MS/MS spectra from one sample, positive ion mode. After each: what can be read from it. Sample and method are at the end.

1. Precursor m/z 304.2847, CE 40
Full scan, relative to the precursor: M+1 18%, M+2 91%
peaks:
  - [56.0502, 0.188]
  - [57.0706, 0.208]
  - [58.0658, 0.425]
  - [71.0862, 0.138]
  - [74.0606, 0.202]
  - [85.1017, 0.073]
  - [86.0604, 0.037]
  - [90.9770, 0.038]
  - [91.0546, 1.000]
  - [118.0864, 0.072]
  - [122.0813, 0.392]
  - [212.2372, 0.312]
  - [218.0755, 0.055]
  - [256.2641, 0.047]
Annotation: [M+H]+ of C17H37NO3; a weak lead is N,N-bis(2-hydroxyethyl)tridecan-1-amine oxide, CCCCCCCCCCCCC[N+]([O-])(CCO)CCO or something close to it. Estimated probability 0.53. Retention 6.9 min.
Ranked candidates for C17H37NO3 [M+H]+: N,N-bis(2-hydroxyethyl)tridecan-1-amine oxide, CCCCCCCCCCCCC[N+]([O-])(CCO)CCO (0.53); something else (0.47)
Peaks: 256.2641 = C16H34NO+; 212.2372 = C14H30N+; 122.0813 = C4H12NO3+; 118.0864 = C5H12NO2+; 91.0546 = C7H7+; 85.1017 = C6H13+; 74.0606 = C3H8NO+; 71.0862 = C5H11+; 58.0658 = C3H8N+; 57.0706 = C4H9+; 56.0502 = C3H6N+

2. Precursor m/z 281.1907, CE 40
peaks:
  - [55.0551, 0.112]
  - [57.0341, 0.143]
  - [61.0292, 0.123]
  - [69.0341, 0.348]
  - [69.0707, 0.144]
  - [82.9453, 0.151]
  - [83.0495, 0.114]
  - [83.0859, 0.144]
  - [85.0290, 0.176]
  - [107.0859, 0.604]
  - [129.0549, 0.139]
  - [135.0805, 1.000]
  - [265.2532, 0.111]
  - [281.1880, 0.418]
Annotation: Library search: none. Formula candidates: C20H25O+ (66% of fragment height). Fragments with one fitting formula: 107.0859 C8H11+, 83.0859 C6H11+, 83.0495 C5H7O+, 69.0707 C5H9+, 69.0341 C4H5O+, 61.0292 C2H5O2+, 57.0341 C3H5O+, 55.0551 C4H7+. The spectrum may be mixed. Retention 6.9 min.

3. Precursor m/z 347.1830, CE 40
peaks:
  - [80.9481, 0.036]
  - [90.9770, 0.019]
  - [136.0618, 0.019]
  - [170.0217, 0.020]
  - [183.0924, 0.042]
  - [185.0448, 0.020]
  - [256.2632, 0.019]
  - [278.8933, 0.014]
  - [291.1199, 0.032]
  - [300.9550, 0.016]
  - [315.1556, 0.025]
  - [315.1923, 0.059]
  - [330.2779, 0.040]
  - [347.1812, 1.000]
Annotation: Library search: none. No confident formula. The spectrum may be mixed. Retention 6.9 min.

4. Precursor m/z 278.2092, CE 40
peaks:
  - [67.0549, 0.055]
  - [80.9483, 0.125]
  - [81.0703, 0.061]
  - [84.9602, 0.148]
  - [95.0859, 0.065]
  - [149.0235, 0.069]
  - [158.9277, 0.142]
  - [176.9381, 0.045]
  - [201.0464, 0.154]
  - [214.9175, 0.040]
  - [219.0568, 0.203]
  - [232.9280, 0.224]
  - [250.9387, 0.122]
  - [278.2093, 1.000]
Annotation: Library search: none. No confident formula. Fragments with one fitting formula: 95.0859 C7H11+, 81.0703 C6H9+, 67.0549 C5H7+. The spectrum may be mixed. Retention 6.8 min.

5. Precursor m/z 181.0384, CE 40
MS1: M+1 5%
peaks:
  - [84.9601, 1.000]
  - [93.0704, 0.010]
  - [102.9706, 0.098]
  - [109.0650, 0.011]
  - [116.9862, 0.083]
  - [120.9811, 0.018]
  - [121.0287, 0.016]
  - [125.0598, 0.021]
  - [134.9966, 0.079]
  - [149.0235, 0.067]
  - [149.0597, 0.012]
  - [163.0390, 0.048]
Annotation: Reads as inorganic or metal-containing ion. Estimated probability 0.80. Retention 6.8 min.

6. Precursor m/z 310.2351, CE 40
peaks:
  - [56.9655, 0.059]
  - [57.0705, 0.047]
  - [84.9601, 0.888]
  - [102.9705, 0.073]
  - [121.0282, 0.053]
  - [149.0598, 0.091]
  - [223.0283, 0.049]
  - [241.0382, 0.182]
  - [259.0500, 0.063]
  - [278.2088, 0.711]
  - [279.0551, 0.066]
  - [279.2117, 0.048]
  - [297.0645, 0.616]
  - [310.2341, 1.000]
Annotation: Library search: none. No confident formula. Losses from the precursor: CH4O to 278.2088. Fragments with one fitting formula: 57.0705 C4H9+. The spectrum may be mixed. Retention 6.9 min.

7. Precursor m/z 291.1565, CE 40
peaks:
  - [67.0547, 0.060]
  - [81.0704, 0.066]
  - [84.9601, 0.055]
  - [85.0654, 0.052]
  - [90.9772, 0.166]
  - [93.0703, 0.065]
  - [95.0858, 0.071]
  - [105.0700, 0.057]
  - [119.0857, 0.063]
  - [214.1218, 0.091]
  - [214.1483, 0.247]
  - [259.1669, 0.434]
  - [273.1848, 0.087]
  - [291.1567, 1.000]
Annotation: Likely formula C15H24O4 ([M+Na]+, ion C15H24NaO4+). The spectrum may be mixed. Retention 6.9 min.

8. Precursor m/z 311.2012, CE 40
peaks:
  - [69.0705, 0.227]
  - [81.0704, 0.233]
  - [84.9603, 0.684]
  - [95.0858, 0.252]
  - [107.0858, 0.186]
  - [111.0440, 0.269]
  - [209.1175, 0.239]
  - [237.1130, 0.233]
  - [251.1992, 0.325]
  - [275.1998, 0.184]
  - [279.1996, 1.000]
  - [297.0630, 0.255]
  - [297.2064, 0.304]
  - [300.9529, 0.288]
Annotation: Tentative composition C21H27O2+. This spectrum alone may not be enough to confirm it. The spectrum may be mixed. Retention 6.8 min.

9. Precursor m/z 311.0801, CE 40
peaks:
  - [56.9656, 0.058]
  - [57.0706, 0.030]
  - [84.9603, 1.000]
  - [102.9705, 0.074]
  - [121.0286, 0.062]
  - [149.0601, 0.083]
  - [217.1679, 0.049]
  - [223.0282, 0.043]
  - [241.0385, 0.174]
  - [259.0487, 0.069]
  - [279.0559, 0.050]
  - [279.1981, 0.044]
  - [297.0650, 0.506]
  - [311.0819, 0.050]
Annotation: Probably not a sample metabolite as such: calcium adduct ion, CaC13H19O6+. Estimated probability 0.69. The spectrum may be mixed. Retention 6.8 min.

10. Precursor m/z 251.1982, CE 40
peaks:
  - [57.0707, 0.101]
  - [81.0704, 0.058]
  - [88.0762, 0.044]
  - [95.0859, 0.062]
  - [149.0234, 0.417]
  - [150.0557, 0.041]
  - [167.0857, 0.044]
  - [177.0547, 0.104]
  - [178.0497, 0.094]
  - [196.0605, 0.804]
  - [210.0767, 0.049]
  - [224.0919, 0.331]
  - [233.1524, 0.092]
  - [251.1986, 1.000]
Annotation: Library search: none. No confident formula. Fragments with one fitting formula: 88.0762 C4H10NO+, 57.0707 C4H9+. The spectrum may be mixed. Retention 6.8 min.

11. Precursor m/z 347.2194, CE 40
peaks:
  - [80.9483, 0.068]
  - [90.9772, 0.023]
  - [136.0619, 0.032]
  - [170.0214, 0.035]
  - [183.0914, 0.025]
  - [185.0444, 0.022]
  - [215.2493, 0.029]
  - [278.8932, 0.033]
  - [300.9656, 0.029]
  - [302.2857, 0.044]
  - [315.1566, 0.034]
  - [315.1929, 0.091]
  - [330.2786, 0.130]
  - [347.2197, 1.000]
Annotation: Ion formula C19H32NaO4+; adduct and structure open. Another ion of the same compound would help confirm this. The spectrum may be mixed. Retention 6.9 min.

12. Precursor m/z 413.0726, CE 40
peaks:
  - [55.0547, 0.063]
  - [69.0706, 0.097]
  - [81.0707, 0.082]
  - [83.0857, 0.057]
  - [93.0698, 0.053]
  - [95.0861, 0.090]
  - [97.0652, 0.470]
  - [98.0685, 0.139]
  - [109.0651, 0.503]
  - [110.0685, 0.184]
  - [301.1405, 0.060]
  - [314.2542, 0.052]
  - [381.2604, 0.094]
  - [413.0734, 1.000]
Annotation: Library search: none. No confident formula. Fragments with one fitting formula: 109.0651 C7H9O+, 97.0652 C6H9O+, 95.0861 C7H11+, 93.0698 C7H9+, 83.0857 C6H11+, 81.0707 C6H9+, 69.0706 C5H9+, 55.0547 C4H7+. The spectrum may be mixed. Retention 6.9 min.

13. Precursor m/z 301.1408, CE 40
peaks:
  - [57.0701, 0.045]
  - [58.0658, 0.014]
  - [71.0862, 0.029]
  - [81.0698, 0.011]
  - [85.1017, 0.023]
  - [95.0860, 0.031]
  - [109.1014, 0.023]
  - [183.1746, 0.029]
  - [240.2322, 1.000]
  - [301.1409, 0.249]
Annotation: Tentative composition C16H22NaO4+. This scan alone may not settle the call. Some main peaks are unassigned, so the spectrum may be mixed. The spectrum may be mixed. Retention 6.8 min.

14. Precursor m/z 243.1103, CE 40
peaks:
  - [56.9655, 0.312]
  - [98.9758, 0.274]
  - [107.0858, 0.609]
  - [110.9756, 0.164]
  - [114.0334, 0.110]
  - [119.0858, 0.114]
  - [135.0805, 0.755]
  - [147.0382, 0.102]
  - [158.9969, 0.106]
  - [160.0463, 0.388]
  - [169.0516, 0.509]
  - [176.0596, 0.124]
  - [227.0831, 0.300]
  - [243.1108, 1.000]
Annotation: Ion formula C12H16N2NaO2+; adduct and structure open. Another ion of the same compound would help confirm this. The spectrum may be mixed. Retention 6.8 min.

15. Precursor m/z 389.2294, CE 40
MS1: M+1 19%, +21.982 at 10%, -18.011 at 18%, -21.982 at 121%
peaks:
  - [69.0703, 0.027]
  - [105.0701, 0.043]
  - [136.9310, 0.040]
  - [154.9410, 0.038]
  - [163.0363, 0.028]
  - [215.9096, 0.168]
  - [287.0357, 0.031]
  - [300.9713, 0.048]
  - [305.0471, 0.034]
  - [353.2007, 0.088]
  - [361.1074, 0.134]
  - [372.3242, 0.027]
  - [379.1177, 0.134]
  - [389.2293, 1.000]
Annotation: Tentative composition C21H34NaO5+. Another ion of the same compound would help confirm this. Retention 6.9 min.

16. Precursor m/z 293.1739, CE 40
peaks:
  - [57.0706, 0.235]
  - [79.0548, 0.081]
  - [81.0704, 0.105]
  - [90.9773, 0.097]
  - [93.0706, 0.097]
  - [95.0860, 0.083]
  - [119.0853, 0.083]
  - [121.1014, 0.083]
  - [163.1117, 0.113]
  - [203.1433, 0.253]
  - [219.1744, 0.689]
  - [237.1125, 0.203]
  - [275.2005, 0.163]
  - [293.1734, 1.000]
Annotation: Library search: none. Formula candidates: C17H25O4+ (82% of fragment height). The first would be C17H24O4 as [M+H]+. If C17H25O4+: fragment formulas: 237.1125 C13H17O4+, 219.1744 C15H23O+, 203.1433 C14H19O+, 163.1117 C11H15O+, 121.1014 C9H13+, 119.0853 C9H11+, 95.0860 C7H11+, 93.0706 C7H9+, 81.0704 C6H9+, 79.0548 C6H7+, 57.0706 C4H9+. Losses from the precursor: C2H2O3 to 219.1744. The spectrum may be mixed. Retention 6.8 min.

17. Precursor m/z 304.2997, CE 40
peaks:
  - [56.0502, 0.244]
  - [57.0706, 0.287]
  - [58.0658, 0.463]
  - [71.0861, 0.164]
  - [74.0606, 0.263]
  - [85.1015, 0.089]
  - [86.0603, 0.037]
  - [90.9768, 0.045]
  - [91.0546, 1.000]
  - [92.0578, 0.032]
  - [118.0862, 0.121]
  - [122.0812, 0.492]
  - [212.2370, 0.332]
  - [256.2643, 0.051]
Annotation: [M]+ of C21H38N; a weak lead is Benzododecinium, CCCCCCCCCCCC[N+](C)(C)Cc1ccccc1 or something close to it. Class: Benzene and substituted derivatives. Estimated probability 0.58. The spectrum may be mixed. Retention 6.8 min.
Ranked candidates for C21H38N [M]+: Benzododecinium, CCCCCCCCCCCC[N+](C)(C)Cc1ccccc1 (0.58); something else (0.42)
Peaks: 212.2370 = C14H30N+; 91.0546 = C7H7+; 85.1015 = C6H13+; 71.0861 = C5H11+; 58.0658 = C3H8N+; 57.0706 = C4H9+; 56.0502 = C3H6N+

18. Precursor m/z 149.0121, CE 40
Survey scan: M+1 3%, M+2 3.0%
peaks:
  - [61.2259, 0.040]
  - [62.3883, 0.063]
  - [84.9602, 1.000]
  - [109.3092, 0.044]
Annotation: Probably not a sample metabolite as such: calcium adduct ion, CaC3H9O4+. This scan alone may not settle the call. Estimated probability 0.94. Retention 6.8 min.

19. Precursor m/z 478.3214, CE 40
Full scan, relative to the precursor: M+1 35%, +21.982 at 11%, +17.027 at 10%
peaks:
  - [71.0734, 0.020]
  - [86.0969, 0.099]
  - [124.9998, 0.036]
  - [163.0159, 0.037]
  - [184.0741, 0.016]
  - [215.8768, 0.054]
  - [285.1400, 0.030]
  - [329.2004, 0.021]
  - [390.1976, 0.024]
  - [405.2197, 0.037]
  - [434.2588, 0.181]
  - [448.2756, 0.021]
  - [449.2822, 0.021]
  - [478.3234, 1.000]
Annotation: Tentatively CCN=C1C=CC(=C(c2ccc(N(CC)CC)cc2)c2ccc(N(CC)CC)cc2)c2ccccc21 (C33H39N3, [M+H]+). Estimated probability 0.69. Retention 6.8 min.
Ranked candidates for C33H39N3 [M+H]+: CCN=C1C=CC(=C(c2ccc(N(CC)CC)cc2)c2ccc(N(CC)CC)cc2)c2ccccc21 (0.69); something else (0.31)
Peaks: 478.3234 = C33H40N3+ precursor; 449.2822 = C31H35N3+•; 448.2756 = C31H34N3+; 434.2588 = C30H32N3+; 329.2004 = C23H25N2+; 285.1400 = C20H17N2+; 86.0969 = C5H12N+

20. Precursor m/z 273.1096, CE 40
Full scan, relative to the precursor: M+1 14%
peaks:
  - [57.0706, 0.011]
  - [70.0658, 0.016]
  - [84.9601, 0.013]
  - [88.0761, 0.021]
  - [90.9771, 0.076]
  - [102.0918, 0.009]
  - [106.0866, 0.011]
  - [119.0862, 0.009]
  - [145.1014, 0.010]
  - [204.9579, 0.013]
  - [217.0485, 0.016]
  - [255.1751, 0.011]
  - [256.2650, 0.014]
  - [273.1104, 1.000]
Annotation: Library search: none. No confident formula. Losses from the precursor: C4H8 to 217.0485. Fragments with one fitting formula: 145.1014 C11H13+, 119.0862 C9H11+, 106.0866 C4H12NO2+, 102.0918 C5H12NO+, 88.0761 C4H10NO+, 70.0658 C4H8N+, 57.0706 C4H9+. Retention 6.8 min.

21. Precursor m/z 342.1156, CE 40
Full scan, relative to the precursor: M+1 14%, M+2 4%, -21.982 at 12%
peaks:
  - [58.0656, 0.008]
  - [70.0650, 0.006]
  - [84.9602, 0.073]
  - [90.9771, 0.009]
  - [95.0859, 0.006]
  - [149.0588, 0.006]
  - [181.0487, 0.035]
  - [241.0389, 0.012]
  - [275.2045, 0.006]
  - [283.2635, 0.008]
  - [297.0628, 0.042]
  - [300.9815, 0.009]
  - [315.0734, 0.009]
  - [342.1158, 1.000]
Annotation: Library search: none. No confident formula. Fragments with one fitting formula: 95.0859 C7H11+, 70.0650 C4H8N+, 58.0656 C3H8N+. Retention 6.9 min.

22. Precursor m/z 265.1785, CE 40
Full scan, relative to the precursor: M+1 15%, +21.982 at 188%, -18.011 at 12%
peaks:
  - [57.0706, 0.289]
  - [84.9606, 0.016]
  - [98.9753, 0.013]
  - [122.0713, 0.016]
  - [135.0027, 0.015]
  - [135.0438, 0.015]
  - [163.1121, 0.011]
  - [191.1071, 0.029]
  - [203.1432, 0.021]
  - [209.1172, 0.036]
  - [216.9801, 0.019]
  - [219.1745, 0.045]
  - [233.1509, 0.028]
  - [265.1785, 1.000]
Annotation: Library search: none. Formula candidates: C16H25O3+ (66% of fragment height). Losses from the precursor: CH2O2 to 219.1745, C4H8 to 209.1172. Fragments with one fitting formula: 122.0713 C6H8N3+, 57.0706 C4H9+. Retention 6.8 min.

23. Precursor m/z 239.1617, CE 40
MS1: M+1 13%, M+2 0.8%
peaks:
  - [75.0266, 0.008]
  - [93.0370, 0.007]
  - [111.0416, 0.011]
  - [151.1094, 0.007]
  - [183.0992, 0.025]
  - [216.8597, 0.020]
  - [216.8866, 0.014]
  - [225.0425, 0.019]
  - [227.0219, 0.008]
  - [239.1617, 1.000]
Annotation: Tentative composition C12H24NaO3+. Retention 6.9 min.

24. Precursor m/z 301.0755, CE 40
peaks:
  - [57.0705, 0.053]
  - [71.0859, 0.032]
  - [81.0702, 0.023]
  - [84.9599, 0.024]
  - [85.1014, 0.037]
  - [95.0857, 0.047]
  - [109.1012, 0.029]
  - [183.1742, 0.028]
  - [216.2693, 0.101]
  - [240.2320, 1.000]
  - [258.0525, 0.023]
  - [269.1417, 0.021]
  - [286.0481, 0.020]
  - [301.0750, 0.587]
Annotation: Tentative composition C18H15NaOP+. Another ion of the same compound would help confirm this. The spectrum may be mixed. Retention 6.8 min.

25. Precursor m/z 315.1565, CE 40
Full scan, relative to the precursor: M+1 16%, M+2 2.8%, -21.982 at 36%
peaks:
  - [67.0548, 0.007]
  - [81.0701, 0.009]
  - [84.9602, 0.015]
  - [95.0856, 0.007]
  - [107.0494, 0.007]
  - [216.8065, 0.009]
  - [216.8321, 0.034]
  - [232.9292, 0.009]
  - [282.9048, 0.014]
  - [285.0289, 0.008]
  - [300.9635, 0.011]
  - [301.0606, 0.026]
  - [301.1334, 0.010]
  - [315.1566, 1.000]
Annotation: Ion formula C17H24NaO4+; adduct and structure open. Another ion of the same compound would help confirm this. Retention 6.8 min.

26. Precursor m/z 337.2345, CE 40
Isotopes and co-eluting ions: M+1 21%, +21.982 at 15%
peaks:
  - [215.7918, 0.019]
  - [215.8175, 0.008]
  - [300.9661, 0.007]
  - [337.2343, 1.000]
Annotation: Ion formula C18H34NaO4+; adduct and structure open. Another ion of the same compound would help confirm this. Retention 6.9 min.

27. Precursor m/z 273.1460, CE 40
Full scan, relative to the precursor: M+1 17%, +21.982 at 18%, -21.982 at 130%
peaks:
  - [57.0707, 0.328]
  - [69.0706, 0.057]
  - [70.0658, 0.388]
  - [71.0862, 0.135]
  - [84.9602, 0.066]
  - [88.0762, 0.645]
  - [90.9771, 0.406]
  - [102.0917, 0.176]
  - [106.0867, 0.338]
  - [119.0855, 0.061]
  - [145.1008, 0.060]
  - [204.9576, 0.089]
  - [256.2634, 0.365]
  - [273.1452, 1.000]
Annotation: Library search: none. No confident formula. Losses from the precursor: C8H13NO5 to 70.0658. Fragments with one fitting formula: 145.1008 C11H13+, 119.0855 C9H11+, 106.0867 C4H12NO2+, 102.0917 C5H12NO+, 88.0762 C4H10NO+, 71.0862 C5H11+, 70.0658 C4H8N+, 69.0706 C5H9+, 57.0707 C4H9+. Retention 6.8 min.

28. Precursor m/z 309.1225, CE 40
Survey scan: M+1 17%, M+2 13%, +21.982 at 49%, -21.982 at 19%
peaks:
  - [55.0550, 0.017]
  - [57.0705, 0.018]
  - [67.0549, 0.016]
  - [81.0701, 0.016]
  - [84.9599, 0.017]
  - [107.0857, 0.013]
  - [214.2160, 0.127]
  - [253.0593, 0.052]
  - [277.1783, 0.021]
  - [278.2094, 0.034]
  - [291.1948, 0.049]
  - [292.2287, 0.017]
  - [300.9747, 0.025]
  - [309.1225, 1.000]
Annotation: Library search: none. No confident formula. Fragments with one fitting formula: 107.0857 C8H11+, 81.0701 C6H9+, 67.0549 C5H7+, 57.0705 C4H9+, 55.0550 C4H7+. Retention 6.8 min.

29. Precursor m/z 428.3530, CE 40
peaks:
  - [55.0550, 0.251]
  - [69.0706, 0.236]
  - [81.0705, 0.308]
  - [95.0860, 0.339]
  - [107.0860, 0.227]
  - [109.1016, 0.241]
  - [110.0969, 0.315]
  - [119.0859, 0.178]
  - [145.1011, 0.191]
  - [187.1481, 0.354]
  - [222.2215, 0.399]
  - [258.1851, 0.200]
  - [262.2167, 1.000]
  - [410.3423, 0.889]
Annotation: Tentative composition C28H46NO2+. This scan alone may not settle the call. Estimated probability 0.79. The spectrum may be mixed. Retention 6.8 min.
Peaks: 410.3423 = C28H44NO+; 262.2167 = C17H28NO+; 258.1851 = C17H24NO+; 222.2215 = C15H28N+; 187.1481 = C14H19+; 145.1011 = C11H13+; 119.0859 = C9H11+; 110.0969 = C7H12N+; 109.1016 = C8H13+; 107.0860 = C8H11+; 95.0860 = C7H11+; 81.0705 = C6H9+; 69.0706 = C5H9+; 55.0550 = C4H7+

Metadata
Organism: Triticum aestivum
Acquired on: Thermo Q Exactive HF-X Orbitrap
Material: grain
Extract: 80% methanol
Strain: Zhengmai 7698
Method: positive polarity, C18
Run details: cultivar: ZM7698; chromatography: Reversed phase; Thermo Hypersil GOLD C18 (100 x 2.1mm, 1.9um)
Project: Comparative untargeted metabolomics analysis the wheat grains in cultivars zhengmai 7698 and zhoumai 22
